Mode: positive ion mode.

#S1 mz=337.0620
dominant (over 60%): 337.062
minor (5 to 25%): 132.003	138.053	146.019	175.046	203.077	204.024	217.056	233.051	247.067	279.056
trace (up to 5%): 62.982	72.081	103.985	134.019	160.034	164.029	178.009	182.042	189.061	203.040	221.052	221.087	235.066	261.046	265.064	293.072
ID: Candidate ion formulas, none certain: C16H14N2NaO3S+ (score 0.10, explains 87%). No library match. Observed at 0.3 min.

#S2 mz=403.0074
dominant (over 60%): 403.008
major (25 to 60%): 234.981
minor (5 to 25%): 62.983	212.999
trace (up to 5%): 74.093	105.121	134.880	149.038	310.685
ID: Reads as inorganic or metal-containing ion. Observed at 0.3 min.

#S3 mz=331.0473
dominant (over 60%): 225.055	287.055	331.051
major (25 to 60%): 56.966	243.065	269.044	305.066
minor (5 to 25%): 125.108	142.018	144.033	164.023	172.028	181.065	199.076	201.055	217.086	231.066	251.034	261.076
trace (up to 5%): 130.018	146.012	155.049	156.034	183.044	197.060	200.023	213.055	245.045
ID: Reads as calcium adduct ion (CaC15H15O6+). Observed at 0.4 min.

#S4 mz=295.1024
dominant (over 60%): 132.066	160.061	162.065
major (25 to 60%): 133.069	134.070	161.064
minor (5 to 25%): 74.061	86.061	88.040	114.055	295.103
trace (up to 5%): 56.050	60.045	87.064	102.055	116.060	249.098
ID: Low-mass fragments fit 132.066 C5H10NO3+, 114.055 C5H8NO2+, 88.040 C3H6NO2+, 86.061 C4H8NO+, 74.061 C3H8NO+. No confident formula. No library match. Observed at 0.5 min.

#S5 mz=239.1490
dominant (over 60%): 89.060 [C4H9O2+]
major (25 to 60%): 133.086 [C6H13O3+]
minor (5 to 25%): 109.974	126.931	169.795	220.885	239.149 [precursor]
trace (up to 5%): 58.077
ID: [M+H]+ of C10H22O6; best candidate, uncertain: pentaethylene glycol, OCCOCCOCCOCCOCCO. Observed at 0.8 min.
Possible structures for C10H22O6 [M+H]+ (probability): pentaethylene glycol, OCCOCCOCCOCCOCCO, p=69%; other, p=31%

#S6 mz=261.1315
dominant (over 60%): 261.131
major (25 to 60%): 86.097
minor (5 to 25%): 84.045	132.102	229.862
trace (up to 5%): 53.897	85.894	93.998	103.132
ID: Low-mass fragments fit 132.102 C6H14NO2+, 86.097 C5H12N+, 84.045 C4H6NO+. Possible markers: 86.097 (leucine or isoleucine immonium), 84.045 (glutamate or glutamine fragment). No confident formula. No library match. Observed at 0.8 min.

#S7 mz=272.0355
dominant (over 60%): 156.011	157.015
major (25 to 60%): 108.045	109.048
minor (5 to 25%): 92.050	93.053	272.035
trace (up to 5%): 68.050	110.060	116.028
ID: Best ion formula, uncertain: C12H11NNaO3S+. Observed at 2.4 min.

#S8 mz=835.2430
dominant (over 60%): 429.116 [C20H22NaO9+]
minor (5 to 25%): 253.084 [C14H14NaO3+]	331.092	411.106 [C20H20NaO8+]
trace (up to 5%): 78.066	85.079	119.011 [C5H4NaO2+]	185.096	517.700	650.178
ID: Best ion formula, uncertain: C40H44NaO18+. Observed at 3.5 min.

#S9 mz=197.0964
dominant (over 60%): 197.096 [precursor]
major (25 to 60%): 165.070 [C13H9+ (CH4O lost)]	182.073 [C13H10O+•]
minor (5 to 25%): 132.959	150.969	151.075	154.063	155.974	166.078 [C13H10+•]	169.086	182.057
trace (up to 5%): 141.931	153.069 [C12H9+ (C2H4O lost)]	154.077	180.829
ID: Ion C14H13O+, likely [M+H]+ of C14H12O; structure open. Observed at 3.5 min.

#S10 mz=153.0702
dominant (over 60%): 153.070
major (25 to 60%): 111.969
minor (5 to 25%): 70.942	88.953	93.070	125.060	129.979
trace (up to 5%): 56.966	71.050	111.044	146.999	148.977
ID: No confident formula. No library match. Observed at 3.5 min.

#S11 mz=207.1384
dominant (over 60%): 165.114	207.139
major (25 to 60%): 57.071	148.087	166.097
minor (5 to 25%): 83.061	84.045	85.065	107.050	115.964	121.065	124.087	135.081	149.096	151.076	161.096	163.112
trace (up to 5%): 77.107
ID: Ion C13H19O2+, likely [M+H]+ of C13H18O2; structure open. Observed at 3.6 min.

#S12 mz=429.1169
dominant (over 60%): 429.116 [precursor]
major (25 to 60%): 253.084 [C14H14NaO3+]
minor (5 to 25%): 199.023 [C6H8NaO6+]	319.094 [C18H16NaO4+]	328.796	331.095	349.107	411.104 [C20H20NaO8+ (H2O lost)]
ID: Best ion formula, uncertain: C20H22NaO9+. Observed at 3.6 min.
Possible structures for C20H22O9 [M+Na]+ (probability): O=C(O)C1OC(Oc2cccc(CCc3cc(O)cc(O)c3)c2)C(O)C(O)C1O, p=44%; other, p=56%

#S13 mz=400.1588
dominant (over 60%): 191.107 [C12H15O2+]
major (25 to 60%): 73.011 [C3H5S+]	135.080 [C9H11O+]
minor (5 to 25%): 400.157 [precursor]
trace (up to 5%): 107.050 [C7H7O+]	207.084 [C12H15OS+]
ID: Best ion formula, uncertain: C22H26NO4S+. Class: Benzene and substituted derivatives. Observed at 3.9 min.

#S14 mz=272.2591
dominant (over 60%): 272.259 [precursor]
minor (5 to 25%): 87.045 [C4H7O2+]	186.222 [C12H28N+ (C4H6O2 lost)]
trace (up to 5%): 230.141
ID: Likely 3-carboxypropyl-decyl-dimethylazanium, CCCCCCCCCC[N+](C)(C)CCCC(=O)O or a close isomer (C16H34NO2, [M]+). Class: Fatty Acyls. Observed at 3.9 min.
Possible structures for C16H34NO2 [M]+ (probability): 3-carboxypropyl-decyl-dimethylazanium, CCCCCCCCCC[N+](C)(C)CCCC(=O)O, p=76%; other, p=24%

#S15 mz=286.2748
dominant (over 60%): 286.274 [precursor]
minor (5 to 25%): 101.060 [C5H9O2+]	186.221 [C12H28N+]
trace (up to 5%): 55.055 [C4H7+]	83.050 [C5H7O+]	88.949	187.234
ID: Ion C17H36NO2+, likely [M]+ of C17H36NO2; structure open. Class: Fatty Acyls. Observed at 4.0 min.
Possible structures for C17H36NO2 [M]+ (probability): CCCCCCCCCC[N+](C)(C)CCCCC(=O)O (in silico), p=19%; other, p=81%

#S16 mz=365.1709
dominant (over 60%): 365.170 [precursor]
major (25 to 60%): 146.982 [C2H5NaO4P+]	265.082 [C8H19NaO6P+]
minor (5 to 25%): 164.993 [C2H7NaO5P+]	247.071 [C8H17NaO5P+]	270.315
trace (up to 5%): 56.023	71.994
ID: [M+Na]+ of C14H31O7P, probably bis(2-butoxyethyl) 2-hydroxyethyl phosphate, CCCCOCCOP(=O)(OCCO)OCCOCCCC. Class: Organic phosphoric acids and derivatives. Observed at 4.1 min.
Possible structures for C14H31O7P [M+Na]+ (probability): bis(2-butoxyethyl) 2-hydroxyethyl phosphate, CCCCOCCOP(=O)(OCCO)OCCOCCCC, p=72%; other, p=28%

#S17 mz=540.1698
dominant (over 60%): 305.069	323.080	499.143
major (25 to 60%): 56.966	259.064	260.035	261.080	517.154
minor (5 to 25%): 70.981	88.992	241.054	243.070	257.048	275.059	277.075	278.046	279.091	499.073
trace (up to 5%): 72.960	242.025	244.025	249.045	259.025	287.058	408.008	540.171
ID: Candidate ion formulas, none certain: C28H30NO8S+ (score 0.31, explains 75%). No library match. Observed at 4.2 min.

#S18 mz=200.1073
dominant (over 60%): 200.107 [precursor]
minor (5 to 25%): 106.065 [C7H8N+ (C6H6O lost)]	108.045 [C6H6NO+ (C7H8 lost)]	109.053 [C6H7NO+•]
trace (up to 5%): 107.073 [C7H9N+•]	117.960	128.950	146.961	170.194
ID: Ion C13H14NO+, likely [M+H]+ of C13H13NO; structure open. Class: Benzene and substituted derivatives. Observed at 4.2 min.
Possible structures for C13H13NO [M+H]+ (probability): p-(p-Toluidino)phenol, Cc1ccc(Nc2ccc(O)cc2)cc1, p=16%; 4-(2-methylanilino)phenol, Cc1ccccc1Nc1ccc(O)cc1, p=3%; other, p=81%

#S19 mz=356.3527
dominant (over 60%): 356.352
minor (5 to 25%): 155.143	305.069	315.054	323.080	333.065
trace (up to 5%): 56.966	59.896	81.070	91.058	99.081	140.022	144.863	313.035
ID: Low-mass fragments fit 155.143 C10H19O+, 99.081 C6H11O+, 81.070 C6H9+. No confident formula. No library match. Observed at 4.2 min.

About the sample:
Organism or sample type: Homo sapiens
Acquired on: Q Exactive
Treatment: anti-inflammatory diet
Clinical group: rheumatoid arthritis
Time: visit T1
Method: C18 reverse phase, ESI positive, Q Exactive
Extract: methanol-water (1:1)
Material: blood plasma
Dataset: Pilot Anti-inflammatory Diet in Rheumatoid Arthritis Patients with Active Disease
Keywords: rheumatoid arthritis, diet
Repository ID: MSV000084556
